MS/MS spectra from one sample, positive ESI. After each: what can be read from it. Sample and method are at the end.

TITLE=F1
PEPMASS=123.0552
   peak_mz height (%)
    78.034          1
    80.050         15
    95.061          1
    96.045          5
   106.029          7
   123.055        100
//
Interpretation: Losses from the precursor: NH3 to 106.029, HCN to 96.045, HNCO to 80.050. Main product ions: 106.029 C6H4NO+, 80.050 C5H6N+. [M+H]+ of C6H6N2O; probably Nicotinamide, NC(=O)c1cccnc1 or a near isomer. Confidence 0.75. Eluted at 10.4 min. Energy setting: 30.
Structure candidates for C6H6N2O [M+H]+, most likely first: 0.45 Nicotinamide, NC(=O)c1cccnc1 | 0.55 none of these

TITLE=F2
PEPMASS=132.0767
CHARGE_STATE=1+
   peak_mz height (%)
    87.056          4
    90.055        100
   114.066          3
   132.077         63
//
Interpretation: Tentatively Creatine, CN(CC(=O)O)C(=N)N or a related isomer (C4H9N3O2, [M+H]+). Confidence 0.54. Eluted at 10.4 min. Energy setting: 30.
Structure candidates for C4H9N3O2 [M+H]+, most likely first: 0.43 Creatine, CN(CC(=O)O)C(=N)N | 0.57 none of these

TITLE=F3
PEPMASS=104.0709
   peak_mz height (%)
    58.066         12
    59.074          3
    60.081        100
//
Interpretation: Losses from the precursor: CO2 to 60.081. Main product ions: 60.081 C3H10N+, 58.066 C3H8N+. Ion C4H10NO2+, likely [M+H]+ of C4H9NO2; structure open. Confidence 0.74. The spectrum may be mixed. Eluted at 10.4 min. Energy setting: 30.

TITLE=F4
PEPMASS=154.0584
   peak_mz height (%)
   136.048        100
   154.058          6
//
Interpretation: Losses from the precursor: H2O to 136.048. [M+Na]+ of C4H9N3O2, probably Creatine, CN(CC(=O)O)C(=N)N. Likely class: Carboxylic acids and derivatives. Confidence 0.75. Eluted at 10.4 min. Energy setting: 30.
Structure candidates for C4H9N3O2 [M+Na]+, most likely first: 0.75 Creatine, CN(CC(=O)O)C(=N)N | 0.06 2-carbamimidamidopropanoic acid, CC(NC(=N)N)C(=O)O | 0.19 none of these

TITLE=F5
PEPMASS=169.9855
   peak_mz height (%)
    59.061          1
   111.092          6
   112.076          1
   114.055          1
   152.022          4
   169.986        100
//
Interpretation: Formula: undetermined. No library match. Eluted at 10.4 min. Energy setting: 30.

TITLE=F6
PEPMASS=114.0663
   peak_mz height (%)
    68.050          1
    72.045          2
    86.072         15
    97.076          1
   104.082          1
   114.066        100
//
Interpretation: Losses from the precursor: CO to 86.072. Peaks explained: 86.072 C3H8N3+, 72.045 C3H6NO+. [M+H]+ of C4H7N3O; probably Creatinine, CN1CC(=O)NC1=N or a near isomer. Confidence 0.71. Eluted at 10.5 min. Energy setting: 30.
Structure candidates, most likely first: 0.36 Creatinine, CN1CC(=O)NC1=N as [M+H]+ | 0.05 Creatine, CN(CC(=O)O)C(=N)N as [M+H-H2O]+ | 0.59 none of these

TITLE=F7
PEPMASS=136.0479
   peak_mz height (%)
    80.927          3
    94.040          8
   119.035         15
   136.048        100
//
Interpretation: Ion formula C4H7N3NaO+; adduct and structure open. This ion alone may not settle the call. Eluted at 10.5 min. Energy setting: 30.

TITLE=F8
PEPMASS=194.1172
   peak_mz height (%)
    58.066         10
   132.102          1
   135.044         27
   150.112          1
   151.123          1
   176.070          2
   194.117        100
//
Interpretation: Losses from the precursor: C3H9N to 135.044. Main product ions: 135.044 C8H7O2+, 58.066 C3H8N+. [M]+ of C11H16NO2; best candidate, uncertain: (4-carboxyphenyl)methyl-trimethylazanium, C[N+](C)(C)Cc1ccc(C(=O)O)cc1. Confidence 0.57. Eluted at 10.5 min. Energy setting: 30.
Structure candidates for C11H16NO2 [M]+, most likely first: 0.57 (4-carboxyphenyl)methyl-trimethylazanium, C[N+](C)(C)Cc1ccc(C(=O)O)cc1 | 0.06 (3-carboxyphenyl)methyl-trimethylazanium, C[N+](C)(C)Cc1cccc(C(=O)O)c1 | 0.37 none of these

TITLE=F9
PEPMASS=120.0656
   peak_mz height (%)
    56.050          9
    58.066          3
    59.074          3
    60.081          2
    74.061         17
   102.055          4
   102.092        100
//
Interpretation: [M+H]+ of C4H9NO3, probably threonine, CC(O)C(N)C(=O)O. The spectrum may be mixed. Eluted at 10.5 min. Energy setting: 30.

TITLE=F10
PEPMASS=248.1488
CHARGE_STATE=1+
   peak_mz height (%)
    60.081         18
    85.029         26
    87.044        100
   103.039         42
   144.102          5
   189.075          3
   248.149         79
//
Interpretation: Main product ions: 103.039 C4H7O3+, 87.044 C4H7O2+, 85.029 C4H5O2+, 60.081 C3H10N+. Tentatively the lipid CAR 4:0;O (C11H21NO5, [M+H]+). Confidence 0.60. Eluted at 10.5 min. Energy setting: 30.

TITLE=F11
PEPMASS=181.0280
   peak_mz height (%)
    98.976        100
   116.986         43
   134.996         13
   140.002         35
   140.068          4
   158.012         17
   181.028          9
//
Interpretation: Likely calcium adduct ion: CaC6H9N2O2+. Confidence 0.89. Eluted at 10.5 min. Energy setting: 30.

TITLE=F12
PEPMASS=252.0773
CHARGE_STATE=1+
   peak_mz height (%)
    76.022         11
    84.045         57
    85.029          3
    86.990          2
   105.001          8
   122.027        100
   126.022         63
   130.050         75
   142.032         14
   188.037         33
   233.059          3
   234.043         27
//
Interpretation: [M+Na]+ of C9H15N3O2S, probably Ergothioneine, C[N+](C)(C)C(Cc1cnc([S-])[nH]1)C(=O)O. This ion alone may not settle the call. Confidence 0.72. Eluted at 10.5 min. Energy setting: 30.

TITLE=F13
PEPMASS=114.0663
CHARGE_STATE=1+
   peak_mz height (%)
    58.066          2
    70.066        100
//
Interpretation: Ion C4H8N3O+, likely [M+H]+ of C4H7N3O; structure open. Eluted at 10.5 min. Energy setting: 30.

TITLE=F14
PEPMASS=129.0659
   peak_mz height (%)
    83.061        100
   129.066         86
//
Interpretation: Losses from the precursor: CH2O2 to 83.061. Ion C5H9N2O2+, likely [M+H]+ of C5H8N2O2; structure open. Confidence 0.85. Eluted at 10.5 min. Energy setting: 30.
Structure candidates for C5H8N2O2 [M+H]+, most likely first: 0.06 1,2,5,6-tetrahydropyrimidine-6-carboxylic acid, O=C(O)C1CC=NCN1 | 0.06 2-methyl-4,5-dihydro-1H-imidazole-5-carboxylic acid, CC1=NCC(C(=O)O)N1 | 0.88 none of these

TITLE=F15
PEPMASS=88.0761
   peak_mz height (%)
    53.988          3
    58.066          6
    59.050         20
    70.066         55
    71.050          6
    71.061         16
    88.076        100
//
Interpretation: Losses from the precursor: NH3 to 71.050, H2O to 70.066, CH2O to 58.066. Peaks explained: 71.050 C4H7O+, 70.066 C4H8N+, 59.050 C3H7O+. Ion C4H10NO+, likely [M+H]+ of C4H9NO; structure open. Confidence 0.84. Eluted at 10.5 min. Energy setting: 30.
Structure candidates for C4H9NO [M+H]+, most likely first: 0.12 3-aminobut-3-en-2-ol, C=C(N)C(C)O | 0.04 1-aminobut-3-en-1-ol, C=CCC(N)O | 0.04 2-methylazetidin-2-ol, CC1(O)CCN1 | 0.80 none of these

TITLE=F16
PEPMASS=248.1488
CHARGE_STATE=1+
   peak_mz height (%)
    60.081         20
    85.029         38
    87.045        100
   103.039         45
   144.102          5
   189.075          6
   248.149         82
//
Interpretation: Tentatively the lipid CAR 4:0;O (C11H21NO5, [M+H]+). Confidence 0.60. Eluted at 10.5 min. Energy setting: 30.

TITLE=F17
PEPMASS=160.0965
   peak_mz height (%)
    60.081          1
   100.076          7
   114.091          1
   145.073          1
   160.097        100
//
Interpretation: Losses from the precursor: CH2O2 to 114.091, C2H4O2 to 100.076. Ion C7H14NO3+, likely [M+H]+ of C7H13NO3; structure open. Confidence 0.83. Eluted at 10.6 min. Energy setting: 30.

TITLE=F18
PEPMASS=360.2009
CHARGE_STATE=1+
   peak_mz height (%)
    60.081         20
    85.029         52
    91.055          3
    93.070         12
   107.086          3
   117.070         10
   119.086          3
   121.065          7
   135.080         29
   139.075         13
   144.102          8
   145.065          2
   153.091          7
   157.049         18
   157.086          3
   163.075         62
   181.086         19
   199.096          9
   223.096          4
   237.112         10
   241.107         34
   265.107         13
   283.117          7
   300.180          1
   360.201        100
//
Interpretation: Tentatively the lipid CAR 10:2;O3 (C17H29NO7, [M+H]+). Confidence 0.79. Eluted at 10.6 min. Energy setting: 30.

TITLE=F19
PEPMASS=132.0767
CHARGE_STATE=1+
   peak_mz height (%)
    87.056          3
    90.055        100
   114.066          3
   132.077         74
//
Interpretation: Tentatively Creatine, CN(CC(=O)O)C(=N)N or a related isomer (C4H9N3O2, [M+H]+). Confidence 0.53. Eluted at 10.6 min. Energy setting: 30.
Structure candidates for C4H9N3O2 [M+H]+, most likely first: 0.42 Creatine, CN(CC(=O)O)C(=N)N | 0.58 none of these

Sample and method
Source: Mus musculus
Acquired on: Thermo Q Exactive HF-X Orbitrap
Material: Liver
Extract: acetonitrile/methanol/water 4/4/2
Method: HILIC positive mode
Treatment: fasting 18 h
Genotype: hepatic Pptc7 knockout
Run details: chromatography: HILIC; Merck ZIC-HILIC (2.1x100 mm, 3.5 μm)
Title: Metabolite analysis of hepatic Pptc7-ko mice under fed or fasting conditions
